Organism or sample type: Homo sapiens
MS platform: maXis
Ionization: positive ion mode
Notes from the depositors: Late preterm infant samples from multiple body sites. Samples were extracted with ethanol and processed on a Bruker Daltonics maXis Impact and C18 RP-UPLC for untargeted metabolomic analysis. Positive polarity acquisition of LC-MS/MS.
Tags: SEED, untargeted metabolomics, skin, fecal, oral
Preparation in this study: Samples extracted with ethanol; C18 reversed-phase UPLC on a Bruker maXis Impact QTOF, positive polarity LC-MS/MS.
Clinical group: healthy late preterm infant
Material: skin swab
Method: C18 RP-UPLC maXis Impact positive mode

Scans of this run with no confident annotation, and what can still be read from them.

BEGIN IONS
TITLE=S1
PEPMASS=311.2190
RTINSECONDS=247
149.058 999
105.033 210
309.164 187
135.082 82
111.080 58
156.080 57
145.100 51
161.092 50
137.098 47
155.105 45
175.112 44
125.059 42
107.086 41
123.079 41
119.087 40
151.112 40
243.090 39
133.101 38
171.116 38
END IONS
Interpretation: Ion formula probably C18H31O4+.

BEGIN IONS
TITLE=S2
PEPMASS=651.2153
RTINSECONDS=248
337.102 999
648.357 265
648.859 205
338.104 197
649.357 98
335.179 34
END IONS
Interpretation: Ion formula probably C36H36NaO10+.

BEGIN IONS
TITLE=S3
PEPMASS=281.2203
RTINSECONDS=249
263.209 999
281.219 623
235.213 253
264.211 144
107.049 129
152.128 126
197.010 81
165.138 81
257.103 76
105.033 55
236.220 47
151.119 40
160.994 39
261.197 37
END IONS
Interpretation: Ion formula probably C16H29N2O2+.

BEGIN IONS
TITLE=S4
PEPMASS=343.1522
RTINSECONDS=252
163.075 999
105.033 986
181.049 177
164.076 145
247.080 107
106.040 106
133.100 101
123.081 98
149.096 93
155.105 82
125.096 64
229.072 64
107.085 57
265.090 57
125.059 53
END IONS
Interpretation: Tentatively Di(propylene glycol) dibenzoate, CC(COCC(C)OC(=O)c1ccccc1)OC(=O)c1ccccc1 (C20H22O5, [M+H]+). Likely class: Benzene and substituted derivatives.
Candidates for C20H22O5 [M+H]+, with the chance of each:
Di(propylene glycol) dibenzoate, CC(COCC(C)OC(=O)c1ccccc1)OC(=O)c1ccccc1 (58%)
2-(2-benzoyloxypropoxy)propyl benzoate, CC(COC(=O)c1ccccc1)OCC(C)OC(=O)c1ccccc1 (11%)
3-(3-benzoyloxypropoxy)propyl benzoate, O=C(OCCCOCCCOC(=O)c1ccccc1)c1ccccc1 (10%)
2-(1-benzoyloxypropan-2-yloxy)propyl benzoate, CC(COC(=O)c1ccccc1)OC(C)COC(=O)c1ccccc1 (9%)
not listed (12%)

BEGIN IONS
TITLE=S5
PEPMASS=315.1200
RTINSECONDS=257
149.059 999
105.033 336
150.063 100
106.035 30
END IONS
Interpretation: C18H19O5+; most likely C18H18O5 as [M+H]+. No structure assigned. A better scan would help confirm this.
Candidates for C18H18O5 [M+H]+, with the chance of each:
Diethylene glycol dibenzoate, O=C(OCCOCCOC(=O)c1ccccc1)c1ccccc1 (28%)
4'-Hydroxyenterolactone, O=C1OCC(Cc2ccc(O)c(O)c2)C1Cc1cccc(O)c1 (4%)
not listed (68%)

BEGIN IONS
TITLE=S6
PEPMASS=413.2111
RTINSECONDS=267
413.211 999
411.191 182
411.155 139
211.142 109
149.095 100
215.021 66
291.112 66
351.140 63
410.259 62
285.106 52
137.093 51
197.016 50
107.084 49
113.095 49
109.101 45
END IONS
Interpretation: Ion formula probably C20H33N2O5S+. A better scan would help confirm this.

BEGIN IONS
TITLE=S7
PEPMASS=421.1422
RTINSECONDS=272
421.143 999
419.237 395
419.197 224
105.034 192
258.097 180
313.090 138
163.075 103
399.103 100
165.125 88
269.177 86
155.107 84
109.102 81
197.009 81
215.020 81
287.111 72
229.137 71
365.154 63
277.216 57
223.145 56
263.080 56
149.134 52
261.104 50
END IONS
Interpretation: Ion formula probably C19H26NaO9+. A better scan would help confirm this.

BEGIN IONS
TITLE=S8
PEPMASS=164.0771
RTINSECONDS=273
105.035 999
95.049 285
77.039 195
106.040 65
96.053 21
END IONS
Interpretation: Ion formula C10H11O2+; adduct and structure open. What was isolated is the M+1 isotope of that ion.

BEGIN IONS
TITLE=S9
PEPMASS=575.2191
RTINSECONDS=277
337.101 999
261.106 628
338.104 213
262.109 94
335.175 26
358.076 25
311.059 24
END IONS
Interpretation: Ion formula probably C31H36NaO9+. Much of the strong signal is not assigned to this ion.

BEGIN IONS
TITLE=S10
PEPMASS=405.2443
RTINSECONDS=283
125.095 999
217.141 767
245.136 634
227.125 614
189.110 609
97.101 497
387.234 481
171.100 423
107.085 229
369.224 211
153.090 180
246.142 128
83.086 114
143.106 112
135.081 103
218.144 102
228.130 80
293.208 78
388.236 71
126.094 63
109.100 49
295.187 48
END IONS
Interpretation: Ion formula probably C20H37O8+.

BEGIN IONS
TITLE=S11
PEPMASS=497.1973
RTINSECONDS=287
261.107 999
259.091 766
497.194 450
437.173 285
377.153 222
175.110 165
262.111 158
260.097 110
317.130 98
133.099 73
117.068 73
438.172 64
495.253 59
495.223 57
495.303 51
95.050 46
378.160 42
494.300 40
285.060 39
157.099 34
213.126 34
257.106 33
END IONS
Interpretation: Ion formula C22H34NaO11+; adduct and structure open. A better scan would help confirm this.

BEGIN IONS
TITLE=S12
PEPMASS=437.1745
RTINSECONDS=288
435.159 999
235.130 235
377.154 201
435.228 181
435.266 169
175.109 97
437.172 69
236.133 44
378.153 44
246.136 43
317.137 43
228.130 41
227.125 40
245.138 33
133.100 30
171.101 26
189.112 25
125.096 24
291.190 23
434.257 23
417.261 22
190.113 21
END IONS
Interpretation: C20H30NaO9+; most likely C20H30O9 as [M+Na]+. No structure assigned.

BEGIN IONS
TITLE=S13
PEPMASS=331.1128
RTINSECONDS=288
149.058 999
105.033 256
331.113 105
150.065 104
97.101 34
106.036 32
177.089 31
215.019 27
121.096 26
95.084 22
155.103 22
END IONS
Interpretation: C16H20NaO6+; most likely C16H20O6 as [M+Na]+. No structure assigned.
Candidates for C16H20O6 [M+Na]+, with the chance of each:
2-[2-(2-prop-2-enoyloxyethoxy)ethoxy]ethyl benzoate, C=CC(=O)OCCOCCOCCOC(=O)c1ccccc1 (9%)
CCOC(=O)CC1(C2(c3ccccc3)OCCO2)OCCO1 (8%)
not listed (83%)

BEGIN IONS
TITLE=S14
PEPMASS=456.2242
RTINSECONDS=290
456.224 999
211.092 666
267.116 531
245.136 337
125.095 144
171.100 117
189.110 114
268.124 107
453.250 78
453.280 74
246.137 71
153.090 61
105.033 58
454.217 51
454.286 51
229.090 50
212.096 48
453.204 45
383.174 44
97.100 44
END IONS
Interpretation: Ion formula probably C21H36NaO9+. What was isolated is the M+1 isotope of that ion.

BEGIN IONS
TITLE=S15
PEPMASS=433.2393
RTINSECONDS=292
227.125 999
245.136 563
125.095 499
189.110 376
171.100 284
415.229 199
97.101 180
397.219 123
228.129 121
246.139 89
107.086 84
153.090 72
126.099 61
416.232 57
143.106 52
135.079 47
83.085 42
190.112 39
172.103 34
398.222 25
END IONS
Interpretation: Ion formula probably C21H37O9+. A better scan would help confirm this. Much of the strong signal is not assigned to this ion.

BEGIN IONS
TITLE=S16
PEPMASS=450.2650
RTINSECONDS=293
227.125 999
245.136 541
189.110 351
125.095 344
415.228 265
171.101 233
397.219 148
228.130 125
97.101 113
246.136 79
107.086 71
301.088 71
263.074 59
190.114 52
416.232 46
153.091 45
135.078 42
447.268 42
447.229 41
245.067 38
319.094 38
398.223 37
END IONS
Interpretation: Ion formula C21H40NO9+; adduct and structure open.

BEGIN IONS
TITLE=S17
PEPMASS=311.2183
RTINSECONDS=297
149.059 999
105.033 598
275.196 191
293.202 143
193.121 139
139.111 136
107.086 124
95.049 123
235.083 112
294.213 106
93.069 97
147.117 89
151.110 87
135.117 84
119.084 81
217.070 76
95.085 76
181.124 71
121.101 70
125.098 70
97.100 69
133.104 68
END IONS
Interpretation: Ion formula C18H31O4+; adduct and structure open. A better scan would help confirm this.

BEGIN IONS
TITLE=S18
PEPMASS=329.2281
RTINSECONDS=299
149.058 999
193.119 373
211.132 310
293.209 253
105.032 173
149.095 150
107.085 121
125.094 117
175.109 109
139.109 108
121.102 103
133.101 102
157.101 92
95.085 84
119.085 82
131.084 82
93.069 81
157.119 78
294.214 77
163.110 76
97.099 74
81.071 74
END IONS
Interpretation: A weak lead: FA 18:2;O3, C18H32O5, [M+H]+.

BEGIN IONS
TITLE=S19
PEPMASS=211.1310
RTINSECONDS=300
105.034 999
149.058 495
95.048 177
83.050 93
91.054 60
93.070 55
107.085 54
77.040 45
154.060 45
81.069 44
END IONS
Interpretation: Ion formula probably C12H19O3+. A better scan would help confirm this.

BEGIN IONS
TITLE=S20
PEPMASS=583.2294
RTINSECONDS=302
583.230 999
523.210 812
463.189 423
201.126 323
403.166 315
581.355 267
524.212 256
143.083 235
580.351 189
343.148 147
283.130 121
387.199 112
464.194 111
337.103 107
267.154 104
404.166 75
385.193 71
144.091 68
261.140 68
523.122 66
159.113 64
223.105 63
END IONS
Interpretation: Ion formula probably C26H40NaO13+. A better scan would help confirm this.

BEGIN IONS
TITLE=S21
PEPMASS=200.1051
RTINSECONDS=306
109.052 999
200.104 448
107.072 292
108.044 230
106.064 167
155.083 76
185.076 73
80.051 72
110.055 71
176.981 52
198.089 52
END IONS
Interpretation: Tentatively 3-(4-methylanilino)phenol, Cc1ccc(Nc2cccc(O)c2)cc1 or a related isomer (C13H13NO, [M+H]+). Likely class: Benzene and substituted derivatives.

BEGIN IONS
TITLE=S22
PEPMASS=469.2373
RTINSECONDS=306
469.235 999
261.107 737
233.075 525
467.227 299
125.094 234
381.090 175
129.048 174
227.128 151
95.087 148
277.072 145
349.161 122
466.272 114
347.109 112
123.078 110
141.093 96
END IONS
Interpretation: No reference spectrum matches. Formula: undetermined. Fragments with one fitting formula: 141.093 C8H13O2+, 95.087 C7H11+.
